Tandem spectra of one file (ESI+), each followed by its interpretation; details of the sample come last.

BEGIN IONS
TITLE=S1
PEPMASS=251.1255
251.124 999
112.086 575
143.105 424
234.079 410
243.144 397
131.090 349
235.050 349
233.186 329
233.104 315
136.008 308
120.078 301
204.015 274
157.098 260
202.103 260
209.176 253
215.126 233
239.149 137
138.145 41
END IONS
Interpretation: Ion formula probably C12H20NaO4+. A better scan would help confirm this. RT 2.5 min.

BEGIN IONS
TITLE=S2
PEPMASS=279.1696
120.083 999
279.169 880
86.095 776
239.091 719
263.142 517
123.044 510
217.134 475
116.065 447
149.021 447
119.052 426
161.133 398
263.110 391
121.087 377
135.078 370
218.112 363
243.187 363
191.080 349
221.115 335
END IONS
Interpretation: Ion formula probably C15H23N2O3+. A better scan would help confirm this. Some main peaks are unassigned, so the spectrum may be mixed. RT 2.5 min.

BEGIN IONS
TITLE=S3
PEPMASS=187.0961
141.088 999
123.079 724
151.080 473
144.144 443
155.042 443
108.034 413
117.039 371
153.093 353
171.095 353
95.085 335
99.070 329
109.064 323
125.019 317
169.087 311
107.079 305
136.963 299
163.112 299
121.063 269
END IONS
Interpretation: Peaks explained: 169.087 C9H13O3+, 123.079 C8H11O+, 109.064 C7H9O+, 95.085 C7H11+. Ion formula probably C9H15O4+. Some main peaks are unassigned, so the spectrum may be mixed. RT 2.5 min.

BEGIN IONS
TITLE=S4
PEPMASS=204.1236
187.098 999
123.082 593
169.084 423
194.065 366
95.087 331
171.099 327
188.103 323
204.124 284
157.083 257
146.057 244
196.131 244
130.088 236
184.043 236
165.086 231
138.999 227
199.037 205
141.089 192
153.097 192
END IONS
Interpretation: Ion formula probably C9H18NO4+. Some main peaks are unassigned, so the spectrum may be mixed. RT 2.6 min.

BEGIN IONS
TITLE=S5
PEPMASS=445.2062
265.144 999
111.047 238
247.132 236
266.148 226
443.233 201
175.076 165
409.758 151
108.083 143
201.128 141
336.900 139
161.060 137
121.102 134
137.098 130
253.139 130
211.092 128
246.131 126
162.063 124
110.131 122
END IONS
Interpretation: Ion formula probably C21H33O10+. Some main peaks are unassigned, so the spectrum may be mixed. RT 2.6 min.

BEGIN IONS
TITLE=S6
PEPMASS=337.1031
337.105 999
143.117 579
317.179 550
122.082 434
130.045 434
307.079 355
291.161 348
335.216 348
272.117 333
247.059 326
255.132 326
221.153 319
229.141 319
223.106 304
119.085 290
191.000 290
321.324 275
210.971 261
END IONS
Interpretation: Ion formula probably C18H18NaO5+. Another ion of the same compound would help confirm this. Some main peaks are unassigned, so the spectrum may be mixed. RT 2.6 min.

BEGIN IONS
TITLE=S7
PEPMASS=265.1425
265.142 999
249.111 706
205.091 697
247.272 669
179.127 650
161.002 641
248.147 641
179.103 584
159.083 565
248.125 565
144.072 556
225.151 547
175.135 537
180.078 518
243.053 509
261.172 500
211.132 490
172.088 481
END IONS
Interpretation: Ion formula probably C15H21O4+. Possibly formed in the source. Some main peaks are unassigned, so the spectrum may be mixed. RT 2.6 min.

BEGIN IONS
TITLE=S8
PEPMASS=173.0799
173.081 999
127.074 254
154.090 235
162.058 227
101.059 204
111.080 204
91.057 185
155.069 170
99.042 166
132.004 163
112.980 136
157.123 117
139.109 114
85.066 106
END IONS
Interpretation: Ion formula probably C8H13O4+. RT 2.6 min.

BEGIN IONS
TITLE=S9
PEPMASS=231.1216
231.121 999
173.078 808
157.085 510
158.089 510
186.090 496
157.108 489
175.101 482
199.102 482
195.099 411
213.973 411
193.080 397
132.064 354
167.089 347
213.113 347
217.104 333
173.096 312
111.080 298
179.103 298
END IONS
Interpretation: Ion formula probably C11H19O5+. A better scan would help confirm this. Some main peaks are unassigned, so the spectrum may be mixed. RT 2.6 min.

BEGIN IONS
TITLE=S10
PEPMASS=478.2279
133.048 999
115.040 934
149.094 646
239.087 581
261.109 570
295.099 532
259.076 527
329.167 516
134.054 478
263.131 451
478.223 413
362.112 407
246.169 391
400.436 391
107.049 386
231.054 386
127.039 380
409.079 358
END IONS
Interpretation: Main product ions: 259.076 C18H11O2+, 246.169 C12H24NO4+, 239.087 C19H11+. Composition C21H36NO11+; not identified further. RT 2.6 min.

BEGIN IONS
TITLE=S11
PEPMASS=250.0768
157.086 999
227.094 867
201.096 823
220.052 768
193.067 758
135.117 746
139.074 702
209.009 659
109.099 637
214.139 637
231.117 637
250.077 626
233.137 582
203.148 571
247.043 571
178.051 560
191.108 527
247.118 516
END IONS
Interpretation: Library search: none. No formula scored well. RT 2.6 min.

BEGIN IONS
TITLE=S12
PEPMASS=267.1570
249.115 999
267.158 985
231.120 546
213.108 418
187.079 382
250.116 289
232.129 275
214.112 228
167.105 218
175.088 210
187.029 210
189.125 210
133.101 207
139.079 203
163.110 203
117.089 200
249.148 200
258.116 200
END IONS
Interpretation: Ion formula probably C15H23O4+. A better scan would help confirm this. Some main peaks are unassigned, so the spectrum may be mixed. RT 2.7 min.

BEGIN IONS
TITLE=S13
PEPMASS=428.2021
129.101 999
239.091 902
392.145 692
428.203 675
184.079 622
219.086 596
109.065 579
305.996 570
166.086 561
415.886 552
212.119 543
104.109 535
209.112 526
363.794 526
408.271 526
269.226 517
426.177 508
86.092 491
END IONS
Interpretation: Ion formula probably C17H35NO9P+. A better scan would help confirm this. RT 2.7 min.

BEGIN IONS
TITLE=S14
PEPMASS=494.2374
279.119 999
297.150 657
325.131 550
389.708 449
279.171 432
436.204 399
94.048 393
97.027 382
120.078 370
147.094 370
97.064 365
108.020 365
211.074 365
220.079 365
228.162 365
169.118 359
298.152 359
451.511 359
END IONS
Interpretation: Ion formula probably C25H36NO9+. A better scan would help confirm this. RT 2.7 min.

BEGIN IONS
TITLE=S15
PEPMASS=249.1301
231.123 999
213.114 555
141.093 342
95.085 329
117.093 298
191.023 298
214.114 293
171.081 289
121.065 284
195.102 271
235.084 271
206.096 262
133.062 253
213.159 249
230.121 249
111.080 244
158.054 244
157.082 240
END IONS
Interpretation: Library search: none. No formula scored well. RT 2.7 min.

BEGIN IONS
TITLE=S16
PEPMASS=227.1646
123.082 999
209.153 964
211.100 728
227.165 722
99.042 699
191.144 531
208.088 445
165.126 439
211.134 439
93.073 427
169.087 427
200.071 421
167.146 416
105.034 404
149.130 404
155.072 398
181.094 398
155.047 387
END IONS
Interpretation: Assigned ions: 211.134 C12H19O3+, 209.153 C13H21O2+, 191.144 C13H19O+, 165.126 C11H17O+. Composition C13H23O3+; not identified further. Some main peaks are unassigned, so the spectrum may be mixed. RT 2.8 min.

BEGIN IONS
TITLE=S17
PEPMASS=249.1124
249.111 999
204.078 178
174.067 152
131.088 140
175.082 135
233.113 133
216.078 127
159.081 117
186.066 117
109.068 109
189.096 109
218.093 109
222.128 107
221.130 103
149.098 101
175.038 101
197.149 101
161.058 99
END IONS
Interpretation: Composition C14H17O4+; not identified further. RT 2.8 min.

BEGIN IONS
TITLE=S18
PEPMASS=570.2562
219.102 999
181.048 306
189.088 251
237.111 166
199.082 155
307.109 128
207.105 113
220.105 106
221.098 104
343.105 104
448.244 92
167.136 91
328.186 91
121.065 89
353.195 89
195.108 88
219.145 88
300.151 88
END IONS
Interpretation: Ion formula probably C27H40NO12+. A better scan would help confirm this. Confidence 0.63. RT 2.8 min.

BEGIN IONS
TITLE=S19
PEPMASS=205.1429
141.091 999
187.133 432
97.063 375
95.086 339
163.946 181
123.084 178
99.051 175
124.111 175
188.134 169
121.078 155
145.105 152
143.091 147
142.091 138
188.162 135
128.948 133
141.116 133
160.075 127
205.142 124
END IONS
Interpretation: Composition C10H21O4+; not identified further. A better scan would help confirm this. Some main peaks are unassigned, so the spectrum may be mixed. RT 2.8 min.

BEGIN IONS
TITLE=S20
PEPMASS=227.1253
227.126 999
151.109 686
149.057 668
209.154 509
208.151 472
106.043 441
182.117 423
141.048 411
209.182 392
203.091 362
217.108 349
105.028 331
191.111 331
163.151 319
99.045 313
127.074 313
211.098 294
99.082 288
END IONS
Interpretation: Ion formula probably C10H20NaO4+. Another ion of the same compound would help confirm this. Some main peaks are unassigned, so the spectrum may be mixed. RT 2.8 min.

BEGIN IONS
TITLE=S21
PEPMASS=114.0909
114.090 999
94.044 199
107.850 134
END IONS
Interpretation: Composition C6H12NO+; not identified further. A better scan would help confirm this. RT 2.9 min.

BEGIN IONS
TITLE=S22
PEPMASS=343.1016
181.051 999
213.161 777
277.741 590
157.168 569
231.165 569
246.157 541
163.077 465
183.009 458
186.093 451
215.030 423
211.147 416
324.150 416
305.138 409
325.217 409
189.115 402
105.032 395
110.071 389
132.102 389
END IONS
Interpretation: Ion formula probably C15H19O9+. A better scan would help confirm this. Some main peaks are unassigned, so the spectrum may be mixed. RT 2.9 min.

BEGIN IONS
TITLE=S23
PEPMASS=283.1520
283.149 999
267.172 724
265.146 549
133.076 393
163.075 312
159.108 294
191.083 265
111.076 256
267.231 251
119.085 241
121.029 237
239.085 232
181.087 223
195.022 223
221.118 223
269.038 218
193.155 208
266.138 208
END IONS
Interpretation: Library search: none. No formula scored well. Fragments with one fitting formula: 133.076 C8H9N2+, 119.085 C9H11+. RT 2.9 min.

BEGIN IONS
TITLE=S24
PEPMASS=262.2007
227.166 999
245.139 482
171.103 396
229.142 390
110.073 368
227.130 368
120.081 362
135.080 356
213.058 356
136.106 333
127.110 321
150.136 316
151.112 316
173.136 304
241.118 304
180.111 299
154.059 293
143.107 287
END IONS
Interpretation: Ion formula probably C13H28NO4+. Some main peaks are unassigned, so the spectrum may be mixed. RT 2.9 min.

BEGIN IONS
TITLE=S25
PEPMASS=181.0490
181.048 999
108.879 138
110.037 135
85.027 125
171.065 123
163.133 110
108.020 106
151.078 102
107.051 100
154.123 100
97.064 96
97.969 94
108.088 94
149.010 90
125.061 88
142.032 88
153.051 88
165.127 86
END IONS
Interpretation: Ion formula probably C9H9O4+. A better scan would help confirm this. RT 2.9 min.

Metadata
Study organism: Homo sapiens
Instrument: maXis
Preparation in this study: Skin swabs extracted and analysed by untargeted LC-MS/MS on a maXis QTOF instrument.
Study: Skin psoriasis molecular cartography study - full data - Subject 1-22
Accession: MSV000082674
